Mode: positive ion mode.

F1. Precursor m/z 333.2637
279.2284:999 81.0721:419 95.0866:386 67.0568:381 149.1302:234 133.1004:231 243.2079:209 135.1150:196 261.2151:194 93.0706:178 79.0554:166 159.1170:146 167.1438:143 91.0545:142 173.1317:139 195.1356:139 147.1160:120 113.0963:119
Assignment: Small ions: 95.0866 C7H11+, 93.0706 C7H9+, 91.0545 C7H7+, 79.0554 C6H7+. Formula: undetermined. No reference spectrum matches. Retention 1272 s.

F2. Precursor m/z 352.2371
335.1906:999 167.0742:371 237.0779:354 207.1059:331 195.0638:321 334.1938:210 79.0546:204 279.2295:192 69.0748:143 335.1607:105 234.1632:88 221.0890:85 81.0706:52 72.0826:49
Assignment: Small ions: 81.0706 C6H9+, 79.0546 C6H7+. Formula: undetermined. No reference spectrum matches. Retention 1273 s.

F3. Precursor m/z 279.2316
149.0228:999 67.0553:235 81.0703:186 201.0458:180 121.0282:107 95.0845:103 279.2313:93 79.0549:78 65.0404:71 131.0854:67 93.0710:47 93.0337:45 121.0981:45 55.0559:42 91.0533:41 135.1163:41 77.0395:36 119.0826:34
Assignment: Ion formula C18H31O2+; adduct and structure open. Much of the strong signal is not assigned to this ion. Retention 1283 s.

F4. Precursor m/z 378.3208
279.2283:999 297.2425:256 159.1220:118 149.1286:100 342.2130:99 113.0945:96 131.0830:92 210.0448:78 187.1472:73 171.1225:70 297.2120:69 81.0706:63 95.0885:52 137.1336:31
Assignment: Tentative composition C20H44NO5+. This scan alone may not settle the call. Retention 1274 s.

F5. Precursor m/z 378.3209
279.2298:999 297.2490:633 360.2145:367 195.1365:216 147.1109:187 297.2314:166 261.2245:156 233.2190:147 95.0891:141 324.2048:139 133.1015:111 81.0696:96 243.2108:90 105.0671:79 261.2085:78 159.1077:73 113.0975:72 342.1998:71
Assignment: Tentative composition C20H44NO5+. This scan alone may not settle the call. Retention 1272 s.

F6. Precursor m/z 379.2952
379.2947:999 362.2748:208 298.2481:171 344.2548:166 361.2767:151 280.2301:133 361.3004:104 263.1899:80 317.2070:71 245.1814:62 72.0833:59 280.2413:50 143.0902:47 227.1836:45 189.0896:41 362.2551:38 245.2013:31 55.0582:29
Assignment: Tentative composition C22H39N2O3+. This scan alone may not settle the call. Retention 1297 s.

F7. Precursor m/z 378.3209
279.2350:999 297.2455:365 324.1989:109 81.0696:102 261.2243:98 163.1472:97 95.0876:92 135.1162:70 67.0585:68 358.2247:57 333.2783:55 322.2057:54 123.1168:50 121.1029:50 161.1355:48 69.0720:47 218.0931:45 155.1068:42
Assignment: Tentative composition C20H44NO5+. This scan alone may not settle the call. Much of the strong signal is not assigned to this ion. Retention 1283 s.

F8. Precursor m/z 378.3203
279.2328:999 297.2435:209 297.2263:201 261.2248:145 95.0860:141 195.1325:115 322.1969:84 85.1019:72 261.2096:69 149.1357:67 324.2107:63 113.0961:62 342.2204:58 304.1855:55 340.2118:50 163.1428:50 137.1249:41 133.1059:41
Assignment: Tentative composition C20H44NO5+. Retention 1301 s.
Assigned peaks: 85.1019: C6H13+; 95.0860: C7H11+; 113.0961: C7H13O+; 279.2328: C18H31O2+ (loss of C2H13NO3); 297.2435: C18H33O3+ (loss of C2H11NO2)

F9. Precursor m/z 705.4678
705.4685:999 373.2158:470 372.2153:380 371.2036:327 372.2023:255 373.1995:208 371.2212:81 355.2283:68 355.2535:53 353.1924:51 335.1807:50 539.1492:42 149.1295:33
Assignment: Formula candidates: C37H70O10P+ (91% of fragment height). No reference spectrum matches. Retention 1302 s.

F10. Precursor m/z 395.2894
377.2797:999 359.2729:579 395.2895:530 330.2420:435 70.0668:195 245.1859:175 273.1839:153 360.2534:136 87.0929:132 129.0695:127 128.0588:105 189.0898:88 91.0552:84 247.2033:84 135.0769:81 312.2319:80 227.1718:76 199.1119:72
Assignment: Likely formula C22H38N2O4 ([M+H]+, ion C22H39N2O4+). Retention 1302 s.
Assigned peaks: 87.0929: C4H11N2+; 91.0552: C7H7+; 129.0695: C10H9+; 135.0769: C4H11N2O3+; 199.1119: C14H15O+; 245.1859: C12H25N2O3+; 247.2033: C12H27N2O3+; 312.2319: C21H30NO+ (loss of CH9NO3); 330.2420: C21H32NO2+ (loss of CH7NO2); 360.2534: C22H34NO3+ (loss of H2O + NH3); 377.2797: C22H37N2O3+ (loss of H2O); 395.2895: precursor

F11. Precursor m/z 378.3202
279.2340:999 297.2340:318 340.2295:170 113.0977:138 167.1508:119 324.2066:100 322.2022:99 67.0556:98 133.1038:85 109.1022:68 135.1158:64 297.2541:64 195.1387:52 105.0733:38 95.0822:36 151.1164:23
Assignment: Tentative composition C20H44NO5+. This scan alone may not settle the call. Retention 1273 s.
Assigned peaks: 109.1022: C8H13+; 195.1387: C12H19O2+; 279.2340: C18H31O2+ (loss of C2H13NO3)

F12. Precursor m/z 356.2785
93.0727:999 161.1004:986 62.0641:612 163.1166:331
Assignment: Tentative composition C20H38NO4+. Retention 1290 s.

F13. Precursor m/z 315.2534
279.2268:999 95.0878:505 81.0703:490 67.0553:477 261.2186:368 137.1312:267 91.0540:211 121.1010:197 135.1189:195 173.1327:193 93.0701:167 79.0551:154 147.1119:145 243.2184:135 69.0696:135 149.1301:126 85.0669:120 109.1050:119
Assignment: Tentative composition C18H35O4+. This ion alone may not settle the call. Retention 1296 s.

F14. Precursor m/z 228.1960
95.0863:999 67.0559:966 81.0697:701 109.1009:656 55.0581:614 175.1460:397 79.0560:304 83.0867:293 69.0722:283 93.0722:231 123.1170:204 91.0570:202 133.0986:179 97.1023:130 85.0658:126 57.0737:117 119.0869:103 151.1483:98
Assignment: Ion formula C13H26NO2+; adduct and structure open. This scan alone may not settle the call. Much of the strong signal is not assigned to this ion. Retention 1296 s.

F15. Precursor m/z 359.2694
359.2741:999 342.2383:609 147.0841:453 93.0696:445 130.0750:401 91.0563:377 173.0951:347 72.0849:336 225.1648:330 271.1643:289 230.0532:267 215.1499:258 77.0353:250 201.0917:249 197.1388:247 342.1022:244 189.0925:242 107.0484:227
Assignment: Small ions: 93.0696 C7H9+. Formula: undetermined. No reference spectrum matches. Retention 1280 s.

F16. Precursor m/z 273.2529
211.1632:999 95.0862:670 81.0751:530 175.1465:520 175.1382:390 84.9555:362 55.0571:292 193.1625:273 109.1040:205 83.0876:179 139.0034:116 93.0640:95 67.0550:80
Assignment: Small ions: 67.0550 C5H7+. Formula: undetermined. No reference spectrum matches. Retention 1294 s.

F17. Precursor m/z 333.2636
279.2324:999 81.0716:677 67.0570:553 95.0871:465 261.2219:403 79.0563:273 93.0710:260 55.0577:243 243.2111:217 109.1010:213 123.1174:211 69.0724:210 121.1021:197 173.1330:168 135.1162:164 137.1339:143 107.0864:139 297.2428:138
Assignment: Tentative composition C18H37O5+. This ion alone may not settle the call. Retention 1282 s.
Assigned peaks: 93.0710: C7H9+; 107.0864: C8H11+; 109.1010: C8H13+; 121.1021: C9H13+; 123.1174: C9H15+; 135.1162: C10H15+; 173.1330: C13H17+; 243.2111: C18H27+ (loss of H10O5); 261.2219: C18H29O+ (loss of H8O4); 279.2324: C18H31O2+ (loss of 3 H2O); 297.2428: C18H33O3+ (loss of 2 H2O)

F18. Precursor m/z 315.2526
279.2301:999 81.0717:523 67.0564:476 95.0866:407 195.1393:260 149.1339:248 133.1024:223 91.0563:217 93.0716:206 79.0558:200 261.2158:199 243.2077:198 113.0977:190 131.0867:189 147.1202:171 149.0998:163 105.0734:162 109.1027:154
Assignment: Tentative composition C18H35O4+. This scan alone may not settle the call. Much of the strong signal is not assigned to this ion. Retention 1301 s.

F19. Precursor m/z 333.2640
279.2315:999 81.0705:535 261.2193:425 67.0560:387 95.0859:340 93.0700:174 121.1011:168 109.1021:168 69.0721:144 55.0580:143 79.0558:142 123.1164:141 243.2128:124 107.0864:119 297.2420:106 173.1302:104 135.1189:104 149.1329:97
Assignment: Tentative composition C18H37O5+. This ion alone may not settle the call. Retention 1296 s.
Assigned peaks: 81.0705: C6H9+; 93.0700: C7H9+; 95.0859: C7H11+; 107.0864: C8H11+; 109.1021: C8H13+; 121.1011: C9H13+; 123.1164: C9H15+; 149.1329: C11H17+; 243.2128: C18H27+ (loss of H10O5); 279.2315: C18H31O2+ (loss of 3 H2O); 297.2420: C18H33O3+ (loss of 2 H2O)

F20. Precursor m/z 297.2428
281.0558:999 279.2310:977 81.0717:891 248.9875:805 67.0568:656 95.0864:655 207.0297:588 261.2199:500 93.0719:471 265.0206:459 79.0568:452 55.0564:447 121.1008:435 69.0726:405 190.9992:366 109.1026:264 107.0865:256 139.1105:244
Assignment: Tentative composition C18H33O3+. Much of the strong signal is not assigned to this ion. Retention 1296 s.

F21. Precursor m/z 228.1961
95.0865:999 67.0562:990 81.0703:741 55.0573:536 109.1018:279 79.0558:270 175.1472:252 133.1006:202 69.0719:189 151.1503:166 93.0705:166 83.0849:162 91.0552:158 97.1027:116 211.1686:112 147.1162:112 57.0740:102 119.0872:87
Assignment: Tentative composition C13H26NO2+. The call may need more than this one scan. Retention 1300 s.
Assigned peaks: 81.0703: C6H9+; 83.0849: C6H11+; 91.0552: C7H7+; 93.0705: C7H9+; 95.0865: C7H11+; 109.1018: C8H13+; 133.1006: C10H13+ (loss of C3H13NO2); 147.1162: C11H15+ (loss of C2H11NO2); 211.1686: C13H23O2+ (loss of NH3)

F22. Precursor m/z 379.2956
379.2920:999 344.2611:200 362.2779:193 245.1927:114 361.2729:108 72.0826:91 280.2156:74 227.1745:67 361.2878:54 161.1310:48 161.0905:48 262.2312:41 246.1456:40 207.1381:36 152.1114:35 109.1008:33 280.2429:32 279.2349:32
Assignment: Losses from the precursor: H2O to 361.2878, H2O + NH3 to 344.2611. Small ions: 109.1008 C8H13+. Formula: undetermined. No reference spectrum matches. Retention 1297 s.

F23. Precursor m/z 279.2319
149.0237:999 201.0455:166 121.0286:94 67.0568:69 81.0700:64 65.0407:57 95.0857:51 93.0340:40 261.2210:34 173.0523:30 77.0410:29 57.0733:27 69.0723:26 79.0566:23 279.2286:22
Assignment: Tentative composition C18H31O2+. This scan alone may not settle the call. Much of the strong signal is not assigned to this ion. Retention 1296 s.

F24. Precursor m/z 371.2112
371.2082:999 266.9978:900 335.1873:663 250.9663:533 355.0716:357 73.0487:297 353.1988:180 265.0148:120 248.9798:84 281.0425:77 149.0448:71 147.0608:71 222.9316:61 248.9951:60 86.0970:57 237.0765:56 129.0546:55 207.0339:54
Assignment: Likely siloxane background ion. Retention 1296 s.

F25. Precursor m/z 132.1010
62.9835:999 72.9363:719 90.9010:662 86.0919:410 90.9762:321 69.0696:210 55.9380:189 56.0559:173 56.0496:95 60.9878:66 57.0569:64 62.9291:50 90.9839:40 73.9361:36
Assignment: Ion formula C6H14NO2+; adduct and structure open. Much of the strong signal is not assigned to this ion. Retention 1292 s.

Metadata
Source given for the study: vinegar
Instrument: Agilent 5977B,  TripleTOF5600
Material: commercial vinegar
Study: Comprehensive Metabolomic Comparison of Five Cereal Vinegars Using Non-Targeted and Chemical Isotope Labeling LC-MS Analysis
Tags: GC-MS, LC-MS
